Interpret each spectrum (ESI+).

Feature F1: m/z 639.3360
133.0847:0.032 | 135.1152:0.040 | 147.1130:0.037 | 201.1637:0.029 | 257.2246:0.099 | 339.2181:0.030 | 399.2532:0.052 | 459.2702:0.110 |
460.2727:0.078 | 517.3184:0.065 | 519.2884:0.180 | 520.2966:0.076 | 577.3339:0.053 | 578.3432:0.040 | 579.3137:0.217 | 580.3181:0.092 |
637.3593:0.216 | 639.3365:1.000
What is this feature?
Ion formula probably C31H52NaO12+. This scan alone may not settle the call. Estimated probability 0.81. Eluted at 6.5 min.
Peak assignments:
  133.0847 C6H13O3+
  201.1637 C15H21+
  459.2702 C25H40NaO6+ loss of C6H12O6
  517.3184 C23H49O12+ loss of C8H3Na
  520.2966 C27H45NaO8+•
  577.3339 C30H50NaO9+ loss of CH2O3
  578.3432 C30H51NaO9+•
  579.3137 C29H48NaO10+ loss of C2H4O2
  639.3365 C31H52NaO12+ (precursor)

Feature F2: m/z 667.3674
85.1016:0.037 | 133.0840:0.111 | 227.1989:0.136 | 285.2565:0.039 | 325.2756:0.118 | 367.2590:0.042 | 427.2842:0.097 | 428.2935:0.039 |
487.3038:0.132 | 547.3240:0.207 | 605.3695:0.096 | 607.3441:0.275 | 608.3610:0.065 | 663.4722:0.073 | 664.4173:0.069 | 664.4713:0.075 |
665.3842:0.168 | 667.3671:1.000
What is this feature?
Neutral losses: C2H4O2 to 607.3441, C6H12O6 to 487.3038. Small ions: 85.1016 C6H13+. Eluted at 6.7 min.

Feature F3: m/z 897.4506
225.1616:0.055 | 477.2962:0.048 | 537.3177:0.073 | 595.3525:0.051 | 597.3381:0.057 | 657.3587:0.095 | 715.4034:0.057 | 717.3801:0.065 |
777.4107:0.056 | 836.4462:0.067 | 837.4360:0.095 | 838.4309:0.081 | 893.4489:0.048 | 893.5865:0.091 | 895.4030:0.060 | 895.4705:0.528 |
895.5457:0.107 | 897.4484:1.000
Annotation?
Ion formula probably C43H70NaO18+. This scan alone may not settle the call. Eluted at 6.5 min.

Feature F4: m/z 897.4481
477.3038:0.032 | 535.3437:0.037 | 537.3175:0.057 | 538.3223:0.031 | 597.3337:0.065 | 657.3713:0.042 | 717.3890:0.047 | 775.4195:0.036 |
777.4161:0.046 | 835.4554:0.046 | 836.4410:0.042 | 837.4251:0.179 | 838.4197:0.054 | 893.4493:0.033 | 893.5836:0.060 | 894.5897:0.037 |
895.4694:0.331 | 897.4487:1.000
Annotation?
Ion formula probably C43H70NaO18+. This scan alone may not settle the call. Eluted at 6.6 min.

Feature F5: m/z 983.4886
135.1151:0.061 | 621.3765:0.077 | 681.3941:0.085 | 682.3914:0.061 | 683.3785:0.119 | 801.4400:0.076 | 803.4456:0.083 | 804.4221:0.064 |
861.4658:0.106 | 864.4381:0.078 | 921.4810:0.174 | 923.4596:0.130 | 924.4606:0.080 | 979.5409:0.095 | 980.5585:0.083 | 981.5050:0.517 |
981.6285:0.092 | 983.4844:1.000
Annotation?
Ion formula probably C47H76NaO20+. This scan alone may not settle the call. Estimated probability 0.86. Eluted at 6.6 min.
Peak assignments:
  621.3765 C36H54NaO7+
  681.3941 C38H58NaO9+
  803.4456 C40H67O16+ loss of C7H9NaO4
  804.4221 C41H65NaO14+•
  864.4381 C41H68O19+•
  921.4810 C46H74NaO17+ loss of CH2O3
  923.4596 C45H72NaO18+ loss of C2H4O2
  983.4844 C47H76NaO20+ (precursor)

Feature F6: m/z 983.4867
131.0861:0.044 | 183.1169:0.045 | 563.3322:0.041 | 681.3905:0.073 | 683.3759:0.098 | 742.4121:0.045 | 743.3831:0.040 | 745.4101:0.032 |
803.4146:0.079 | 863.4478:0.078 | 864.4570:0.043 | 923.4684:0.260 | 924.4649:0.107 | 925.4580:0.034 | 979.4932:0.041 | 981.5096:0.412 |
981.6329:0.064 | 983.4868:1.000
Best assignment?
Ion formula probably C47H76NaO20+. This scan alone may not settle the call. Eluted at 6.7 min.

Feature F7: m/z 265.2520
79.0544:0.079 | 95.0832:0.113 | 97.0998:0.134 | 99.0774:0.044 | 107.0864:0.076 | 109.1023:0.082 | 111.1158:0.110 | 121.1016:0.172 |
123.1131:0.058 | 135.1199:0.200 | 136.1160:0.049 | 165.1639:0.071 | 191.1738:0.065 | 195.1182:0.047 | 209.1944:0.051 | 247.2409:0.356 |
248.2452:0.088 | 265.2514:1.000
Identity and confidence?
The ion is C18H33O+. This scan alone may not settle the call. Eluted at 6.5 min.

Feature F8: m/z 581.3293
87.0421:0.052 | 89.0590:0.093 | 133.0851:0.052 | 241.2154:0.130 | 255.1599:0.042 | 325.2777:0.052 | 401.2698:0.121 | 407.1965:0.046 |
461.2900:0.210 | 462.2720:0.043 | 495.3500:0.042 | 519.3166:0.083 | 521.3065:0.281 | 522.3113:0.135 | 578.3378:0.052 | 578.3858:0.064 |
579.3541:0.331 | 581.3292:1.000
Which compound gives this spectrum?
Ion formula probably C31H49O10+. This scan alone may not settle the call. Eluted at 6.6 min.

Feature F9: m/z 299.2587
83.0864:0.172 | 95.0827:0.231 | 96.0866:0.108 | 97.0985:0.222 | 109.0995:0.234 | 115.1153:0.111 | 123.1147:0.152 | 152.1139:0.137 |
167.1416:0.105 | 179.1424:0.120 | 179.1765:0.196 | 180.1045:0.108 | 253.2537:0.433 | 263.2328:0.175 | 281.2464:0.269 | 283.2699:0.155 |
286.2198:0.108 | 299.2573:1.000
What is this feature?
Ion formula probably C18H35O3+. Eluted at 6.5 min.

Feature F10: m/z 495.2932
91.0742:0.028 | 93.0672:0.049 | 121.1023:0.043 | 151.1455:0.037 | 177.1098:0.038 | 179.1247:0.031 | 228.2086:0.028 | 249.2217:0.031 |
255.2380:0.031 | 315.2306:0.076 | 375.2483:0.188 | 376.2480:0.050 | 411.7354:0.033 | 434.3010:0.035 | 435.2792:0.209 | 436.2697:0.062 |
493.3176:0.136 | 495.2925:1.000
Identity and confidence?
Ion formula probably C25H44NaO8+. This scan alone may not settle the call. Eluted at 6.7 min.

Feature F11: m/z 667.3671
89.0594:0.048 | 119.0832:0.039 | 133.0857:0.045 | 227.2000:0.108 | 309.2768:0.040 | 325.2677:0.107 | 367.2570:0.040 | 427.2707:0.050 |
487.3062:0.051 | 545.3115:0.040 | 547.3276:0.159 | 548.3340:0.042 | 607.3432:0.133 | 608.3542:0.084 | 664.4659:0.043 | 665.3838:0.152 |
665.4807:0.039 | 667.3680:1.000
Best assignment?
Neutral losses: C2H4O2 to 607.3432. Small ions: 89.0594 C4H9O2+. Commonly read as 89.0594 (polyethylene glycol unit), though other structures fit. Eluted at 6.7 min.

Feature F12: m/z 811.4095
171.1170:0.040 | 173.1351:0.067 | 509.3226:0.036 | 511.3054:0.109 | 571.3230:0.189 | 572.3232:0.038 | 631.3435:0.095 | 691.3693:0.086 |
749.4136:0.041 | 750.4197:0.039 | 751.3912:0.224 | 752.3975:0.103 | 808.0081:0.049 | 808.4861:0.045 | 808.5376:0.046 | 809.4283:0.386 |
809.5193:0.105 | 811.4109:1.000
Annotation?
Ion formula probably C41H63O16+. This scan alone may not settle the call. Estimated probability 0.72. Eluted at 6.5 min.
Peak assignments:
  171.1170 C13H15+
  509.3226 C32H45O5+
  511.3054 C31H43O6+
  571.3230 C33H47O8+
  631.3435 C35H51O10+ loss of C6H12O6
  691.3693 C37H55O12+ loss of C4H8O4
  749.4136 C40H61O13+ loss of CH2O3
  750.4197 C40H62O13+•
  751.3912 C39H59O14+ loss of C2H4O2
  811.4109 C41H63O16+ (precursor)
Possible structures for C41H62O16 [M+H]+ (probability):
  CCOCC1C2(C)CCC3C(C)(C(OC(C)=O)C(OC(C)=O)C4(C)C3(O)CC(C)C3OC34C(=O)OC)C2C(OC(C)=O)C(OC(C)=O)C1(COC)C(C)OC(C)=O, p=0.06
  CCOCC1(C(C)OC(C)=O)C(OC(C)=O)C(OC(C)=O)C2C(C)(CCC3C2(C)C(OC(C)=O)C(OC(C)=O)C2(C)C3(O)CC(C)C3OC32C(=O)OC)C1COC, p=0.06
  none of these, p=0.88

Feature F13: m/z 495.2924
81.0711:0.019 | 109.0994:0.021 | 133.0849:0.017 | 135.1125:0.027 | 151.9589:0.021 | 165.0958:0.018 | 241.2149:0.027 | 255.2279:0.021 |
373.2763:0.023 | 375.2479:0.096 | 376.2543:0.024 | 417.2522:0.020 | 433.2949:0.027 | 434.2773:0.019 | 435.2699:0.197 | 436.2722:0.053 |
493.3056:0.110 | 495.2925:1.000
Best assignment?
Ion formula probably C25H44NaO8+. Estimated probability 0.80. Eluted at 6.7 min.
Peak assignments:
  133.0849 C6H13O3+
  241.2149 C15H29O2+
  375.2479 C21H36NaO4+ loss of C4H8O4
  435.2699 C23H40NaO6+ loss of C2H4O2
  495.2925 C25H44NaO8+ (precursor)

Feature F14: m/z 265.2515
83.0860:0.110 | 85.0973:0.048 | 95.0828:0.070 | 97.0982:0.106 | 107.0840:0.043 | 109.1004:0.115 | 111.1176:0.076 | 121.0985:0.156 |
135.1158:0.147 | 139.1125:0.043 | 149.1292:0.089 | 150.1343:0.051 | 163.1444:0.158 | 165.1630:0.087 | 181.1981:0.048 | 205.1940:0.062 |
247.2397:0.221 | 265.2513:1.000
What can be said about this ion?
Ion formula probably C18H33O+. Eluted at 6.5 min.

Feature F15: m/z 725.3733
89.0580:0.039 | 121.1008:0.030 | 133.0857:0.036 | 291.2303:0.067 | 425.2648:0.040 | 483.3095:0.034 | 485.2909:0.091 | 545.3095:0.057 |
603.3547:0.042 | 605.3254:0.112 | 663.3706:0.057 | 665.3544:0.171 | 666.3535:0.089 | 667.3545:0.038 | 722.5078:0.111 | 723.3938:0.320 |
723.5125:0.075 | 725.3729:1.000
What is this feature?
Ion formula probably C35H58NaO14+. This scan alone may not settle the call. Estimated probability 0.83. Eluted at 6.5 min.
Peak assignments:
  121.1008 C9H13+
  133.0857 C6H13O3+
  425.2648 C25H38NaO4+
  483.3095 C28H44NaO5+
  545.3095 C29H46NaO8+ loss of C6H12O6
  605.3254 C31H50NaO10+ loss of C4H8O4
  663.3706 C34H56NaO11+ loss of CH2O3
  665.3544 C35H53O12+ loss of H5NaO2
  666.3535 C33H55NaO12+•
  725.3729 C35H58NaO14+ (precursor)

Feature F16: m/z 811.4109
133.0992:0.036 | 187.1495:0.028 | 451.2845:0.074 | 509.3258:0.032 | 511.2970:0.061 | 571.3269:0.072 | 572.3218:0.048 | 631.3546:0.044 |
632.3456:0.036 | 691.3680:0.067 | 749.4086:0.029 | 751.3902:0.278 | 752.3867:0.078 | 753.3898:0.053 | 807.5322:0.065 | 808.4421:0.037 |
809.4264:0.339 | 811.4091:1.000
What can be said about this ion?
Ion formula probably C39H64NaO16+. This scan alone may not settle the call. Eluted at 6.5 min.

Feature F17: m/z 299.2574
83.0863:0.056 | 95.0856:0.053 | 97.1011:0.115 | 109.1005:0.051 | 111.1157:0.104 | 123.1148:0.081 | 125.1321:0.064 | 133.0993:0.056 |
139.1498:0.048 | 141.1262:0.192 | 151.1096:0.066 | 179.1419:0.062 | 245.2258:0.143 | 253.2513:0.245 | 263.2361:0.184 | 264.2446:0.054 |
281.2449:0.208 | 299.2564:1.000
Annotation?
Likely formula C18H34O3 ([M+H]+, ion C18H35O3+). Estimated probability 0.87. Eluted at 6.7 min.
Peak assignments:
  83.0863 C6H11+
  95.0856 C7H11+
  97.1011 C7H13+
  109.1005 C8H13+ loss of C10H22O3
  111.1157 C8H15+ loss of C10H20O3
  125.1321 C9H17+ loss of C9H18O3
  141.1262 C9H17O+ loss of C9H18O2
  245.2258 C18H29+ loss of 3 H2O
  253.2513 C17H33O+ loss of CH2O2
  263.2361 C18H31O+ loss of 2 H2O
  299.2564 C18H35O3+ (precursor)
Possible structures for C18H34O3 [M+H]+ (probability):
  10-Oxooctadecanoic acid, CCCCCCCCC(=O)CCCCCCCCC(=O)O, p=0.26
  FA 18:1+1O, CCCCCCCCC1OC1CCCCCCCC(=O)O, p=0.05
  none of these, p=0.69

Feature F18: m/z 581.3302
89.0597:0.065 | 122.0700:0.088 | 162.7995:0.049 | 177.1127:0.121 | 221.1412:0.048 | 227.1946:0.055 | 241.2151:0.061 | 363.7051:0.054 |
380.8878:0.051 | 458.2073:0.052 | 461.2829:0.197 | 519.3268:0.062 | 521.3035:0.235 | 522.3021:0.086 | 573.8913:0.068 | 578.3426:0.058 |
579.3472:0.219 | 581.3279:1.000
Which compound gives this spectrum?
Ion formula probably C31H49O10+. This scan alone may not settle the call. Eluted at 6.6 min.

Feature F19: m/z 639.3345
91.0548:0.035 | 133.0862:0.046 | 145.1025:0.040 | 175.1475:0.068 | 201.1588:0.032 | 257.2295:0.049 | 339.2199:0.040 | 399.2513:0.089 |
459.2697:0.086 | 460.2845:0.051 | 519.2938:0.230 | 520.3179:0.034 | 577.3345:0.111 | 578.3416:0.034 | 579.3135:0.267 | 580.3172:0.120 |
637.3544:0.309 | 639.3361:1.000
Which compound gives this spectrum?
Ion formula probably C31H52NaO12+. This scan alone may not settle the call. Estimated probability 0.78. Eluted at 6.5 min.
Peak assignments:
  91.0548 C7H7+
  133.0862 C6H13O3+
  175.1475 C13H19+
  399.2513 C23H36NaO4+
  459.2697 C25H40NaO6+ loss of C6H12O6
  577.3345 C30H50NaO9+ loss of CH2O3
  578.3416 C30H51NaO9+•
  579.3135 C29H48NaO10+ loss of C2H4O2
  639.3361 C31H52NaO12+ (precursor)

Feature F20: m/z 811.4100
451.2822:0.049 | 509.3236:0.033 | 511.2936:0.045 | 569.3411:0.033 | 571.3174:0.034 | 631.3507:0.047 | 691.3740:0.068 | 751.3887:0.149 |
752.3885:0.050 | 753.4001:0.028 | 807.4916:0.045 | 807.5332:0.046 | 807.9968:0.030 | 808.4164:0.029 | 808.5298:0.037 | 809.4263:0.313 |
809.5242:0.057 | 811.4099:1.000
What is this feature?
Ion formula probably C39H64NaO16+. This scan alone may not settle the call. Eluted at 6.5 min.

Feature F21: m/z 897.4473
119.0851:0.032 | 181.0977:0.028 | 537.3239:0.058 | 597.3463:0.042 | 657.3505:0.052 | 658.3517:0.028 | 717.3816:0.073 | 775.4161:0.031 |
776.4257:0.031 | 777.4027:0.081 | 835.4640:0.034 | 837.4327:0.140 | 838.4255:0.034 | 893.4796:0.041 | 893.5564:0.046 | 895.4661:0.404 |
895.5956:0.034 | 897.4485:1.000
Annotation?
Ion formula probably C43H70NaO18+. This scan alone may not settle the call. Eluted at 6.6 min.

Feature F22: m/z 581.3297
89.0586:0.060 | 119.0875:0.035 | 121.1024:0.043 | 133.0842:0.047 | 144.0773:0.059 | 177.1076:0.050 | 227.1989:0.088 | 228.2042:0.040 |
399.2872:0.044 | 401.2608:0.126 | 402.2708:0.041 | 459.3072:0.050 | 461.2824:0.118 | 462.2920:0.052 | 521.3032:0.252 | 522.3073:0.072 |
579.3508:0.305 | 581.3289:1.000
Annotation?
Ion formula probably C29H50NaO10+. This scan alone may not settle the call. Eluted at 6.7 min.

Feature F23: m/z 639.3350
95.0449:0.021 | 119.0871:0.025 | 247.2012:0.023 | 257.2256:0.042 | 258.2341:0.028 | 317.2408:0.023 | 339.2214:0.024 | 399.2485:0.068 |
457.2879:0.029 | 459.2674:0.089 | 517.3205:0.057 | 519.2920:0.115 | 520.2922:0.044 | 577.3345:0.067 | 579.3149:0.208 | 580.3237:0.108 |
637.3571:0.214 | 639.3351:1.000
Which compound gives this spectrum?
Ion formula probably C31H52NaO12+. This scan alone may not settle the call. Estimated probability 0.79. Eluted at 6.6 min.
Peak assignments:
  247.2012 C15H28NaO+
  257.2256 C19H29+
  258.2341 C19H30+•
  399.2485 C23H36NaO4+
  517.3205 C23H49O12+ loss of C8H3Na
  577.3345 C30H50NaO9+ loss of CH2O3
  639.3351 C31H52NaO12+ (precursor)

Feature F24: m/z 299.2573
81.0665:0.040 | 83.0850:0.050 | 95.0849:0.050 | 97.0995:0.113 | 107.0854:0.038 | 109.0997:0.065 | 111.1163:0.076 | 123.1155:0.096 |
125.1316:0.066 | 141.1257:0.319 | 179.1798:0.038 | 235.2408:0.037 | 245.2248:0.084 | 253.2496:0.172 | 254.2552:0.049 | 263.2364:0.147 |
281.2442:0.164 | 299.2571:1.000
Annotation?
The ion is C18H35O3+. This scan alone may not settle the call. Eluted at 6.6 min.

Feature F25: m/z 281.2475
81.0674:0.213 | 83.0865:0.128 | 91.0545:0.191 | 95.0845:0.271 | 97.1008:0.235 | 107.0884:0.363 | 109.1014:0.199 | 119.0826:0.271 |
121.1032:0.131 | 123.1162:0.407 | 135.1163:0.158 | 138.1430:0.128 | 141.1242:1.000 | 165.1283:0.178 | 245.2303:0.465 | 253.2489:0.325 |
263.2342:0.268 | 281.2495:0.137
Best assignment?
The ion is C18H33O2+. Eluted at 6.6 min.

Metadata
Source: Homo sapiens
Instrument: maXis impact HD
Extract: 90% ethanol-water
Method: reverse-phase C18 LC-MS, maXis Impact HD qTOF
Material: stool (fecal swab)
Data set: American Gut Phase 1 - Metabolomics
MassIVE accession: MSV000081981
